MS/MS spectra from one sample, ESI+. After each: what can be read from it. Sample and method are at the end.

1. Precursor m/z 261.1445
55.055 9 C4H7+
56.050 4 C3H6N+
56.965 5
57.058 7
69.071 32 C5H9+ loss of C6H12N2O5
70.065 8 C4H8N+ loss of C7H13NO5
72.082 43 C4H10N+ loss of C7H11NO5
84.045 17 C4H6NO+ loss of C7H15NO4
86.097 100 C5H12N+ loss of C6H9NO5
ID: [M+H]+ of C11H20N2O5; a weak lead is Isoleucylglutamate, CCC(C)C(N)C(=O)NC(CCC(=O)O)C(=O)O or something close to it. Likely class: Carboxylic acids and derivatives. RT = 95 s.
Candidates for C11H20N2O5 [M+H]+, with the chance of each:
- Isoleucylglutamate, CCC(C)C(N)C(=O)NC(CCC(=O)O)C(=O)O (0.27)
- gamma-Glu-Ile, CCC(C)C(NC(=O)CCC(N)C(=O)O)C(=O)O (0.04)
- not listed (0.69)

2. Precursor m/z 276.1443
57.034 6 C3H5O+
57.071 7 C4H9+
58.066 29 C3H8N+
59.074 7
60.081 4 C3H10N+
65.039 35 C5H5+
93.034 6 C6H5O+ loss of C6H17NO5
111.044 5 C6H7O2+ loss of C6H15NO4
117.055 5 C5H9O3+ loss of C7H13NO3
121.029 23 C7H5O2+ loss of C5H17NO4
121.040 8
149.024 100 C8H5O3+ loss of C4H17NO3
236.150 11
260.150 4
ID: Tentative composition C12H22NO6+. RT = 93 s

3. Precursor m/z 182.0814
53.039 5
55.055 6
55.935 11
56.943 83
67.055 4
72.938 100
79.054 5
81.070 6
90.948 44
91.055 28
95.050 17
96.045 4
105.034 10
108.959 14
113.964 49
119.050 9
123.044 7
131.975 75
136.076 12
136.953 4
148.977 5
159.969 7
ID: Tentative composition C9H12NO3+. Some main peaks are unassigned, so the spectrum may be mixed. RT = 94 s

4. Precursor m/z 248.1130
53.039 5 C4H5+ loss of C6H13NO6
55.055 5 C4H7+ loss of C6H11NO6
56.050 4 C3H6N+ loss of C7H12O6
67.055 4 C5H7+ loss of C5H11NO6
69.034 43 C4H5O+ loss of C6H13NO5
70.066 57 C4H8N+ loss of C6H10O6
72.081 16 C4H10N+ loss of C6H8O6
81.070 5 C6H9+ loss of C4H9NO6
84.081 19 C5H10N+ loss of C5H8O6
86.061 96 C4H8NO+ loss of C6H10O5
86.096 7 C5H12N+ loss of C5H6O6
91.054 5 C7H7+ loss of C3H11NO6
93.070 6 C7H9+ loss of C3H9NO6
97.008 6
97.029 75 C5H5O2+ loss of C5H13NO4
98.061 100 C5H8NO+ loss of C5H10O5
109.029 8 C6H5O2+ loss of C4H13NO4
110.060 8 C6H8NO+ loss of C4H10O5
130.065 5 C9H8N+ loss of CH10O6
182.081 5 C9H12NO3+ loss of CH6O3
194.081 14 C10H12NO3+ loss of 3 H2O
ID: Likely formula C10H17NO6 ([M+H]+, ion C10H18NO6+). RT = 96 s

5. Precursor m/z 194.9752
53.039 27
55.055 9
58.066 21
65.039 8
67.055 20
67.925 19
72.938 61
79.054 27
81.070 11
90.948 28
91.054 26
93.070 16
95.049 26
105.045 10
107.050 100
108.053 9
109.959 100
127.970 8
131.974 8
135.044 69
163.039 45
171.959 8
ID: No formula scored well. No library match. RT = 94 s

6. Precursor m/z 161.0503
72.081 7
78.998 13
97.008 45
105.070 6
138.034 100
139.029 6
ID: No formula scored well. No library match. RT = 95 s

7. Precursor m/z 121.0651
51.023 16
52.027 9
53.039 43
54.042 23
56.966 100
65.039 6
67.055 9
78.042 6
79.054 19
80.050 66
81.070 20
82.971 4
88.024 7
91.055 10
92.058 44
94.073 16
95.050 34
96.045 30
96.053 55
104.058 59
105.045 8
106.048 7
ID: Composition C8H9O+; not identified further. A better scan would help confirm this. Some main peaks are unassigned, so the spectrum may be mixed. RT = 90 s

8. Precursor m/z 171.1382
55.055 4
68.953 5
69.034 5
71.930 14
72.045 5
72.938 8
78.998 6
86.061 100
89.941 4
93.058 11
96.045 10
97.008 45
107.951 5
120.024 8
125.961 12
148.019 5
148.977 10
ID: Tentative composition C10H19O2+. Some main peaks are unassigned, so the spectrum may be mixed. RT = 97 s

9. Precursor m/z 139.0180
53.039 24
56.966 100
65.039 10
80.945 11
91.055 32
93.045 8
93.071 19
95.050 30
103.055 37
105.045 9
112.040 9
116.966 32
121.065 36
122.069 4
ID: By mass alone: 65.039 C5H5+. No formula scored well. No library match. RT = 102 s

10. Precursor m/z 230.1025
53.003 6 C3HO+ loss of C7H15NO4
55.018 4 C3H3O+ loss of C7H13NO4
58.066 12 C3H8N+ loss of C7H8O5
60.082 6 C3H10N+ loss of C7H6O5
68.050 7 C4H6N+ loss of C6H10O5
69.034 33 C4H5O+ loss of C6H11NO4
70.066 100 C4H8N+ loss of C6H8O5
81.034 6 C5H5O+ loss of C5H11NO4
86.061 52 C4H8NO+ loss of C6H8O4
96.081 11 C6H10N+ loss of C4H6O5
97.029 47 C5H5O2+ loss of C5H11NO3
98.061 58 C5H8NO+ loss of C5H8O4
109.029 7 C6H5O2+ loss of C4H11NO3
110.060 5 C6H8NO+ loss of C4H8O4
142.086 22 C7H12NO2+ loss of C3H4O3
194.081 11 C10H12NO3+ loss of 2 H2O
ID: Tentative composition C10H16NO5+. RT = 95 s

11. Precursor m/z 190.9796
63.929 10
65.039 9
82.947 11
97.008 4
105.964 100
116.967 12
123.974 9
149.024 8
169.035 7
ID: Likely calcium adduct ion: CaC3H7N2O3S+. RT = 102 s

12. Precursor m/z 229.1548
58.066 14 C3H8N+ loss of C8H13NO3
60.082 7 C3H10N+ protonated trimethylamine
68.050 4 C4H6N+ loss of C7H15NO3
69.034 13 C4H5O+ loss of C7H16N2O2
70.066 100 C4H8N+ pyrrolinium (proline/pyrrolidine immonium)
86.061 21 C4H8NO+ loss of C7H13NO2
96.081 11 C6H10N+ loss of C5H11NO3
97.029 23 C5H5O2+ loss of C6H16N2O
98.061 32 C5H8NO+ loss of C6H13NO2
114.055 5 C5H8NO2+ loss of C6H13NO
142.087 29 C7H12NO2+ loss of C4H9NO
194.082 8
229.155 48 precursor
ID: Likely Tmap, CC(C(=O)N1CCCC1C(=O)[O-])[N+](C)(C)C (C11H21N2O3, [M]+). RT = 92 s.
Candidates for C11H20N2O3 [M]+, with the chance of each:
- Tmap, CC(C(=O)N1CCCC1C(=O)[O-])[N+](C)(C)C (0.76)
- not listed (0.24)

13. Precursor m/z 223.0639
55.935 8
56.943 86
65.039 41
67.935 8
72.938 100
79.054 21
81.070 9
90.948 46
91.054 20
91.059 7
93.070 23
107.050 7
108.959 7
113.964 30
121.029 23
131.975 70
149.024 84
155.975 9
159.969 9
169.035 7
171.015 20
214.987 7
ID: Likely iron adduct ion: FeC8H15N4+. RT = 100 s

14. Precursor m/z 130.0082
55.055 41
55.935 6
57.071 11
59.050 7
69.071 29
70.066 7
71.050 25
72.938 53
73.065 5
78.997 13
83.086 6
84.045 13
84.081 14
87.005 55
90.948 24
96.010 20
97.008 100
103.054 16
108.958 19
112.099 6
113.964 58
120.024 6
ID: No formula scored well. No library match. RT = 91 s

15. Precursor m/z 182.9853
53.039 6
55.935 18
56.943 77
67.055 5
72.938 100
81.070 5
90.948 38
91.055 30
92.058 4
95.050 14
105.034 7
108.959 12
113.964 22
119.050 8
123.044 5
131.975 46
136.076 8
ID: Likely iron adduct ion: FeC5H7N2O2+. RT = 91 s

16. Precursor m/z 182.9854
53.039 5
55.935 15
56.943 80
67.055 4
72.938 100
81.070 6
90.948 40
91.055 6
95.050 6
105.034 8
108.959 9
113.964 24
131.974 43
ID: Reads as inorganic or metal-containing ion. RT = 103 s

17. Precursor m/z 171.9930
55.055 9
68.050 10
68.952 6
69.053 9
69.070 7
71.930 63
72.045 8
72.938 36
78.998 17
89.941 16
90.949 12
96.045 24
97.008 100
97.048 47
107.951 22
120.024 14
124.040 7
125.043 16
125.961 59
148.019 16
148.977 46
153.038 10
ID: No formula scored well. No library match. RT = 92 s

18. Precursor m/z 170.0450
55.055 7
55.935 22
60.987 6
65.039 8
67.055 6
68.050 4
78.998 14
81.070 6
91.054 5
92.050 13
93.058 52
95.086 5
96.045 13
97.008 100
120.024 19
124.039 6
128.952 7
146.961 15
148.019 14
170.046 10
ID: Tentative composition C7H8NO4+. The call may need more than this one scan. Some main peaks are unassigned, so the spectrum may be mixed. RT = 103 s

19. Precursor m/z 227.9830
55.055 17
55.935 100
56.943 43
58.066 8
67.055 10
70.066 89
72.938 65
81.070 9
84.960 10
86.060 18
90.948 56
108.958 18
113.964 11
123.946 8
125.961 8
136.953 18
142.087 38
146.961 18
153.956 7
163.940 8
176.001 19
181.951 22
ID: Reads as inorganic or metal-containing ion. RT = 96 s

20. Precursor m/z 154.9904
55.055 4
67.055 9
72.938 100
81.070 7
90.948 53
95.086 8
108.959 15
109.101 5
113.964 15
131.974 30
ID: Likely iron adduct ion: FeC4H7N2O+. RT = 95 s

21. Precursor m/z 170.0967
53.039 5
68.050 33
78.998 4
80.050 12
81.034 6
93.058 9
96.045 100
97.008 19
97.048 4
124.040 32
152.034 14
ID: Composition C12H12N+; not identified further. A better scan would help confirm this. Some main peaks are unassigned, so the spectrum may be mixed. RT = 94 s

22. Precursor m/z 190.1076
53.003 7 C3HO+ loss of C5H15NO3
56.050 31 C3H6N+ loss of C5H10O4
59.050 36 C3H7O+ loss of C5H9NO3
63.929 10
65.039 10 C5H5+ loss of C3H11NO4
69.071 85 C5H9+ loss of C3H7NO4
70.066 30 C4H8N+ loss of C4H8O4
70.073 14
76.040 26 C2H6NO2+ loss of C6H10O2
82.947 11
97.008 9
98.060 6 C5H8NO+ loss of C3H8O3
98.097 75 C6H12N+ loss of C2H4O4
99.100 13
101.060 21 C5H9O2+ loss of C3H7NO2
105.003 12
105.963 100
116.966 12
123.974 9
144.102 81 C7H14NO2+ loss of CH2O2
145.105 14
164.049 22
ID: Composition C8H16NO4+; not identified further. Likely class: Carboxylic acids and derivatives. RT = 95 s

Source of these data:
Mass spectrometer: Thermo-Fisher Q-Orbitrap MS/MS
Preparation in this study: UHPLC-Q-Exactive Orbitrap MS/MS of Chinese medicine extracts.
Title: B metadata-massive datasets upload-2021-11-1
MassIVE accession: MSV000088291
